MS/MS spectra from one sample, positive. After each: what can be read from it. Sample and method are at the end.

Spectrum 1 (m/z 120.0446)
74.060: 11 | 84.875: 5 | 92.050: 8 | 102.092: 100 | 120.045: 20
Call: Best ion formula, uncertain: C7H6NO+. The call may need more than this one scan. RT 476 s.

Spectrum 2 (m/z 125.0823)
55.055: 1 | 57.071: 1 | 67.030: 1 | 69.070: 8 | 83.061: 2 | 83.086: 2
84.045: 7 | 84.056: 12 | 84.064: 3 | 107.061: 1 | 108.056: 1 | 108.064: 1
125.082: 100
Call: Fragments with one fitting formula: 84.045 C4H6NO+, 83.086 C6H11+, 83.061 C4H7N2+, 69.070 C5H9+, 67.030 C3H3N2+, 55.055 C4H7+. No confident formula. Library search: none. RT 478 s.

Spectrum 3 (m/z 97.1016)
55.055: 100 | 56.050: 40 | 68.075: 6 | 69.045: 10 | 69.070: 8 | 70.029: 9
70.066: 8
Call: The ion is C7H13+. A better scan would help confirm this. RT 480 s.
Assigned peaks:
55.055 C4H7+ (C3H6 lost)
69.070 C5H9+ (C2H4 lost)

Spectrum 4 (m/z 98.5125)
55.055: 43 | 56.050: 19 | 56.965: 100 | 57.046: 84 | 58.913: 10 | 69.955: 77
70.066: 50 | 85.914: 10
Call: No confident formula. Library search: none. RT 481 s.

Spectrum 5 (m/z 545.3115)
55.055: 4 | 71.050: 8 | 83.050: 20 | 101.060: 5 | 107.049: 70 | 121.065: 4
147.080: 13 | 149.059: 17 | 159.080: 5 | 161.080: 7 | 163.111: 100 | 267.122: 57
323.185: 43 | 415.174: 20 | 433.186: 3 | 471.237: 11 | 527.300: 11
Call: Likely CC(C)(C)c1cc(CCC(=O)OCC(CO)(CO)COC(=O)CCc2ccc(O)c(C(C)(C)C)c2)ccc1O (C31H44O8, [M+H]+). RT 482 s.
Assigned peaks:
71.050 C4H7O+
83.050 C5H7O+
101.060 C5H9O2+
107.049 C7H7O+ hydroxybenzyl
147.080 C10H11O+
149.059 C9H9O2+
159.080 C11H11O+
161.080 C7H13O4+
163.111 C11H15O+
267.122 C14H19O5+
323.185 C18H27O5+
415.174 C23H27O7+
471.237 C27H35O7+ (C4H10O lost)
527.300 C31H43O7+ (H2O lost)
Chance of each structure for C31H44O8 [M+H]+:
0.72 CC(C)(C)c1cc(CCC(=O)OCC(CO)(CO)COC(=O)CCc2ccc(O)c(C(C)(C)C)c2)ccc1O
0.28 something else

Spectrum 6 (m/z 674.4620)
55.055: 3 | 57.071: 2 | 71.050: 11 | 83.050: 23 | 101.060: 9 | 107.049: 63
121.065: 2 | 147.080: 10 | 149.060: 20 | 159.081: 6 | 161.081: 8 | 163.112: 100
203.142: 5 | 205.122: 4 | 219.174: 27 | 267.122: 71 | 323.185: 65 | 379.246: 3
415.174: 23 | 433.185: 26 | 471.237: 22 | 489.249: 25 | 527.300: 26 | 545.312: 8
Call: Likely CC(C)(C)c1cc(CCC(=O)OCC(CO)(CO)COC(=O)CCc2cc(C(C)(C)C)c(O)c(C(C)(C)C)c2)cc(C(C)(C)C)c1O (C39H60O8, [M+NH4]+). RT 483 s.
Assigned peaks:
71.050 C4H7O+
83.050 C5H7O+
101.060 C5H9O2+
107.049 C7H7O+ hydroxybenzyl
147.080 C10H11O+
149.060 C9H9O2+
159.081 C11H11O+
161.081 C7H13O4+
163.112 C11H15O+
203.142 C14H19O+
205.122 C13H17O2+
219.174 C15H23O+
267.122 C14H19O5+
323.185 C18H27O5+
433.185 C23H29O8+
489.249 C27H37O8+
545.312 C31H45O8+
Chance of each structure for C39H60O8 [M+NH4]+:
0.76 CC(C)(C)c1cc(CCC(=O)OCC(CO)(CO)COC(=O)CCc2cc(C(C)(C)C)c(O)c(C(C)(C)C)c2)cc(C(C)(C)C)c1O
0.24 something else

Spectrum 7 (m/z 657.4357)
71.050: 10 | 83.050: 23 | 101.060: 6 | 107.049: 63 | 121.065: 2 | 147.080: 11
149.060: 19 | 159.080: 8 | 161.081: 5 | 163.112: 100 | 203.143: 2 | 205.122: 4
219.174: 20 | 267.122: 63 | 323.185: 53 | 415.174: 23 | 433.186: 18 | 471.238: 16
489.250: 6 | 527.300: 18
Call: Likely CC(C)(C)c1cc(CCC(=O)OCC(CO)(CO)COC(=O)CCc2cc(C(C)(C)C)c(O)c(C(C)(C)C)c2)cc(C(C)(C)C)c1O (C39H60O8, [M+H]+). Likely class: Benzene and substituted derivatives. RT 483 s.
Assigned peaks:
71.050 C4H7O+
83.050 C5H7O+
101.060 C5H9O2+
107.049 C7H7O+ hydroxybenzyl
147.080 C10H11O+
149.060 C9H9O2+
159.080 C11H11O+
161.081 C7H13O4+
163.112 C11H15O+
219.174 C15H23O+
267.122 C14H19O5+
323.185 C18H27O5+
415.174 C23H27O7+
433.186 C23H29O8+
471.238 C27H35O7+
489.250 C27H37O8+
527.300 C31H43O7+
Chance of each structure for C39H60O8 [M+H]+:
0.72 CC(C)(C)c1cc(CCC(=O)OCC(CO)(CO)COC(=O)CCc2cc(C(C)(C)C)c(O)c(C(C)(C)C)c2)cc(C(C)(C)C)c1O
0.28 something else

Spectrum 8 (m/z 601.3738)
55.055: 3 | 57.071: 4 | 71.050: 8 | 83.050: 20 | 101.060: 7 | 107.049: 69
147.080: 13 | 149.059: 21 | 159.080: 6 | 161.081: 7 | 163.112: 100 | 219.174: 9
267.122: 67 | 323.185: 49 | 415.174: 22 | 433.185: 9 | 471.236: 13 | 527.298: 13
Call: Best ion formula, uncertain: C35H53O8+. RT 483 s.
Assigned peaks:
57.071 C4H9+
71.050 C4H7O+
83.050 C5H7O+
101.060 C5H9O2+
107.049 C7H7O+
147.080 C10H11O+
149.059 C9H9O2+
159.080 C11H11O+
161.081 C7H13O4+
163.112 C11H15O+
219.174 C15H23O+
267.122 C14H19O5+
323.185 C18H27O5+
415.174 C23H27O7+
433.185 C23H29O8+
471.236 C27H35O7+
527.298 C31H43O7+ (C4H10O lost)
Chance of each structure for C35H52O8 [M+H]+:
0.16 CC(C)(C)c1cc(CCC(=O)OCC(CO)(CO)COC(=O)CCc2cc(C(C)(C)C)c(O)c(C(C)(C)C)c2)ccc1O (in silico)
0.84 something else

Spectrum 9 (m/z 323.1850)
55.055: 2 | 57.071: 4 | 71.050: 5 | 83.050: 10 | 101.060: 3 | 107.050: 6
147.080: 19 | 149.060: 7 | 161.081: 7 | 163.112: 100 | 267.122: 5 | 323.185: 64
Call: Best ion formula, uncertain: C18H27O5+. RT 484 s.
Assigned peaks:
71.050 C4H7O+
83.050 C5H7O+
107.050 C7H7O+
147.080 C10H11O+
149.060 C9H9O2+
161.081 C7H13O4+
163.112 C11H15O+
267.122 C14H19O5+ (C4H8 lost)
323.185 C18H27O5+ precursor
Chance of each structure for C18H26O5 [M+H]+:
0.14 CC(C)(C)c1cc(CCC(=O)OCC2(CO)COC2)ccc1O (in silico)
0.86 something else

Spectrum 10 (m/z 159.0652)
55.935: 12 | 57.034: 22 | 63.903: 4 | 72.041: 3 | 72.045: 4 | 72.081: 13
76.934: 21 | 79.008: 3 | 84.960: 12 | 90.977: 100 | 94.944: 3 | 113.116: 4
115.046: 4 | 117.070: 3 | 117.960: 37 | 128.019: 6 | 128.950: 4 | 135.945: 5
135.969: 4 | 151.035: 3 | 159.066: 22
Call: Best ion formula, uncertain: C7H11O4+. Much of the strong signal is not assigned to this ion. RT 486 s.

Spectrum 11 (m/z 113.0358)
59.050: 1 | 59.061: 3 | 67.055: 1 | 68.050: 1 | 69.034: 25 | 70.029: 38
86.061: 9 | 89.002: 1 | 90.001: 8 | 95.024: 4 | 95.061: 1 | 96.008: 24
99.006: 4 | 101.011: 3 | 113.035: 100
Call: Precursor loses NH3 to 96.008, H2O to 95.024, HNCO to 70.029. Fragments with one fitting formula: 96.008 C4H2NO2+, 95.024 C4H3N2O+, 70.029 C3H4NO+, 69.034 C4H5O+. No confident formula. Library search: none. RT 486 s.

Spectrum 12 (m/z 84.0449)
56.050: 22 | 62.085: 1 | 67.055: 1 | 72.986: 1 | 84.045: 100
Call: The ion is C4H6NO+. A better scan would help confirm this. RT 487 s.
Assigned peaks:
56.050 C3H6N+ (CO lost)
84.045 C4H6NO+ precursor

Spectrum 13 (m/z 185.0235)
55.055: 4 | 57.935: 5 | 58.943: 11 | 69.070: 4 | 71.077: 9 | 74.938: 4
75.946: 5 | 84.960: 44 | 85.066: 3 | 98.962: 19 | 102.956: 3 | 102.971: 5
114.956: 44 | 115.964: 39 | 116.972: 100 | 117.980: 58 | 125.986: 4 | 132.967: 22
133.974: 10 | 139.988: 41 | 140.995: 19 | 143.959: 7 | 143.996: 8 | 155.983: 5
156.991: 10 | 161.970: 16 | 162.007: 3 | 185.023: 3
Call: Reads as inorganic or metal-containing ion. RT 487 s.

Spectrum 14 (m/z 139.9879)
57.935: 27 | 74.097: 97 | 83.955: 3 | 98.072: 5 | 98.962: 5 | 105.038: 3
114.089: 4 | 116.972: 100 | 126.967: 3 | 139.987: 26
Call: Reads as inorganic or metal-containing ion. A better scan would help confirm this. RT 487 s.

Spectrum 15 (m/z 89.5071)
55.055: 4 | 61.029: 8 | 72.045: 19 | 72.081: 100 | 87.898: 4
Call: No confident formula. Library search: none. RT 489 s.

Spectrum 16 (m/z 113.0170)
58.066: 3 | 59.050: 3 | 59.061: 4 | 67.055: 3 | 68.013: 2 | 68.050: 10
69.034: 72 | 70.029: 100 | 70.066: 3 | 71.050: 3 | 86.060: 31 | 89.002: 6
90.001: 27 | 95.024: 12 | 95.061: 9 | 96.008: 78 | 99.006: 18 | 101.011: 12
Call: No confident formula. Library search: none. RT 489 s.

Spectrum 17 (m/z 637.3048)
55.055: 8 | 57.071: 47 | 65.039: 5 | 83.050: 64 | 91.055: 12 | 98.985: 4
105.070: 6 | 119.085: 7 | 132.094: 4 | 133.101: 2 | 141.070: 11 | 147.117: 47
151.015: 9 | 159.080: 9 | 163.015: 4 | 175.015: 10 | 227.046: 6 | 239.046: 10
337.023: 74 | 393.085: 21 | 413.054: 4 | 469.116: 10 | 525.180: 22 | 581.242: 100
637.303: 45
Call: Best ion formula, uncertain: C33H51O8P2+. RT 492 s.
Assigned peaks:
55.055 C4H7+
57.071 C4H9+
65.039 C5H5+
83.050 C5H7O+
91.055 C7H7+
105.070 C8H9+
119.085 C9H11+
141.070 C11H9+
147.117 C11H15+
151.015 C4H8O4P+
159.080 C11H11O+
163.015 C5H8O4P+
175.015 C6H8O4P+
227.046 C10H12O4P+
337.023 C11H15O8P2+
393.085 C15H23O8P2+
413.054 C17H19O8P2+
469.116 C21H27O8P2+
525.180 C25H35O8P2+
581.242 C29H43O8P2+ (C4H8 lost)
637.303 C33H51O8P2+ precursor
Chance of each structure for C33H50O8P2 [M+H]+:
0.49 CC(C)(C)c1ccc(OP2(=O)OCC3(CO2)COP(=O)(Oc2ccc(C(C)(C)C)cc2C(C)(C)C)OC3)c(C(C)(C)C)c1
0.51 something else

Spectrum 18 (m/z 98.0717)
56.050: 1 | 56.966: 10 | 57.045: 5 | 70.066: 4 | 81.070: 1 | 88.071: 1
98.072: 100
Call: Best ion formula, uncertain: C4H8N3+. Another ion of the same compound would help confirm this. RT 493 s.

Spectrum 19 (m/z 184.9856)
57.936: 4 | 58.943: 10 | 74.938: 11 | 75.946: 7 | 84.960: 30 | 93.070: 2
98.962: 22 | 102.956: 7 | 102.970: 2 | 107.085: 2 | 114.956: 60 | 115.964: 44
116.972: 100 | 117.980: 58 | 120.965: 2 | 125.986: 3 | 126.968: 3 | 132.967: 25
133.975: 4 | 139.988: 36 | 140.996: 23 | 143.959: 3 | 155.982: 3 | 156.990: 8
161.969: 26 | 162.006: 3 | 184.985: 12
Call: Reads as inorganic or metal-containing ion. RT 493 s.

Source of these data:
Mass spectrometer: Q Exactive Plus
Sample metadata: extract: methanol/dichloromethane/ethyl acetate/acetonitrile 1:1:1:1; material: backyard soil; method: C18 reverse phase, positive mode, Q Exactive Plus; setting: city: Binger; state: OK
Dataset: Universtiy of Oklahoma USA soils 2019
